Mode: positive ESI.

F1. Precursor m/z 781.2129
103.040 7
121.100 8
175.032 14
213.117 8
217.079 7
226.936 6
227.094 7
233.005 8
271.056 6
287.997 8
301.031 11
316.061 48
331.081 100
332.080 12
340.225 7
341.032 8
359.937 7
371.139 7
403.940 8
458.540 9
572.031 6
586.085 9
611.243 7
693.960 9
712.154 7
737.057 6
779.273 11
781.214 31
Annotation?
Ion formula probably C35H41O20+. This scan alone may not settle the call. Confidence 0.80. It comes off at 224 s.
Peak formulas, by exact mass: 121.100 C9H13+ | 301.031 C15H9O7+ | 331.081 C17H15O7+ | 341.032 C10H13O13+ | 371.139 C28H19O+ | 781.214 precursor

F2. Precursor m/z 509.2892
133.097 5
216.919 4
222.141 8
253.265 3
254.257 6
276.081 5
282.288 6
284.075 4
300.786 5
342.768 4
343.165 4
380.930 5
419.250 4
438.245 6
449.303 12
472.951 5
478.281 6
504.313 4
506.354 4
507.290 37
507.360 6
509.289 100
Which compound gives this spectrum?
Ion formula probably C26H46KO7+. This ion alone may not settle the call. It comes off at 806 s.

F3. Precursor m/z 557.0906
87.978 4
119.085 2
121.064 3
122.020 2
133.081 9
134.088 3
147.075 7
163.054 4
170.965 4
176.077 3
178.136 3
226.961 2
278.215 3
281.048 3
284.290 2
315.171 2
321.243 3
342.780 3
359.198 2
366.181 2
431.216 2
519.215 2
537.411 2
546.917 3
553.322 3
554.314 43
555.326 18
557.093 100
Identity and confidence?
Low-mass fragments fit 147.075 C5H11N2O3+, 119.085 C9H11+. No confident formula. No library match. It comes off at 810 s.

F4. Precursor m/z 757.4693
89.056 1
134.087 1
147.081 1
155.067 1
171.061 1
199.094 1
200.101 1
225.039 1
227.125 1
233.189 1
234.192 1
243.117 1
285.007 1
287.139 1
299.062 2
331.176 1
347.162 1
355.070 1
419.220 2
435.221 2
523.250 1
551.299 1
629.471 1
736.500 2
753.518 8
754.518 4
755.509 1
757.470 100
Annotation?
Ion C38H70NaO13+, likely [M+Na]+ of C38H70O13; structure open. This ion alone may not settle the call. Confidence 0.89. It comes off at 828 s.
Peak formulas, by exact mass: 147.081 C10H11O+ | 155.067 C6H12NaO3+ | 171.061 C6H12NaO4+ | 225.039 C10H9O6+ | 299.062 C9H15O11+ | 331.176 C16H27O7+ | 419.220 C18H36NaO9+ | 757.470 precursor

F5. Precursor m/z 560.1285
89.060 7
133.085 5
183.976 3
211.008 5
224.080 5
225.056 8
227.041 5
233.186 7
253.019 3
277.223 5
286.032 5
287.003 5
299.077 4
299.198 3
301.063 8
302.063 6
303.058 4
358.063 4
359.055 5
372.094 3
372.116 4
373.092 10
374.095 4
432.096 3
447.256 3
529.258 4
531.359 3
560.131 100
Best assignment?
Low-mass fragments fit 89.060 C4H9O2+. No confident formula. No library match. It comes off at 620 s.

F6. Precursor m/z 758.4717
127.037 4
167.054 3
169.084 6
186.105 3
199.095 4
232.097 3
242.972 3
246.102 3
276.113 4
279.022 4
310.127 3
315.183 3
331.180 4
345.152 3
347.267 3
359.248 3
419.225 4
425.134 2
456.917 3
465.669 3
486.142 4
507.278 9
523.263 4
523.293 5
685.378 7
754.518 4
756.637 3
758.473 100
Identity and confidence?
Ranked ion formulas (unconfirmed): C41H70NNaO8P+ 0.15. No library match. It comes off at 511 s.

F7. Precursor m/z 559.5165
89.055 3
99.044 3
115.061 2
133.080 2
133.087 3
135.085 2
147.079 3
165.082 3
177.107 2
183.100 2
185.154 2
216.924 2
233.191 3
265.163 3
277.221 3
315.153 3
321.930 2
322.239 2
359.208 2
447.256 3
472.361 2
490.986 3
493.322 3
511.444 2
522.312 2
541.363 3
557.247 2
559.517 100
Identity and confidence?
Composition C34H68N2NaO2+; not identified further. This ion alone may not settle the call. It comes off at 801 s.

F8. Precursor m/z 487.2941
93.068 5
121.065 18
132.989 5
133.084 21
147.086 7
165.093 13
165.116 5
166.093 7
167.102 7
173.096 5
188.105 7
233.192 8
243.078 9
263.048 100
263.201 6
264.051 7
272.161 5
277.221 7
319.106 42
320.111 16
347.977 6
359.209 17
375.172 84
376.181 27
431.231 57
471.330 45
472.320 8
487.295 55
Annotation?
Ion formula probably C29H44O4P+. Class: Organic phosphoric acids and derivatives. Confidence 0.84. It comes off at 537 s.
Candidates for C29H43O4P [M+H]+, with the chance of each: CC(C)(C)c1cc2c(c(C(C)(C)C)c1)OP(=O)(O)Oc1c(cc(C(C)(C)C)cc1C(C)(C)C)C2 (0.41) | CC(C)(C)c1cc(C(C)(C)C)c2cc1Cc1cc(c(C(C)(C)C)cc1C(C)(C)C)OP(=O)(O)O2 (0.07) | COP1(=O)Oc2c(cc(C(C)(C)C)cc2C(C)(C)C)-c2cc(C(C)(C)C)cc(C(C)(C)C)c2O1 (0.05) | CC(C)(C)c1cc2c(cc1C(C)(C)C)OP(=O)(O)Oc1cc(C(C)(C)C)c(C(C)(C)C)cc1C2 (0.04) | CC(C)(C)c1cc2c(c(C(C)(C)C)c1)Cc1c(cc(C(C)(C)C)cc1C(C)(C)C)OP(=O)(O)O2 (0.03) | other (0.40)
Peak formulas, by exact mass: 121.065 C8H9O+ | 173.096 C12H13O+ | 319.106 C17H20O4P+ | 375.172 C21H28O4P+ | 431.231 C25H36O4P+ | 487.295 precursor

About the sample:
Organism or sample type: Citrus sinensis
MS platform: maXis 4G
Study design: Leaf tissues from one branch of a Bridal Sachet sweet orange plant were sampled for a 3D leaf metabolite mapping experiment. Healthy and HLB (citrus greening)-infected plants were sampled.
Sample: material: leaf; extract: ethanol (100%)
Data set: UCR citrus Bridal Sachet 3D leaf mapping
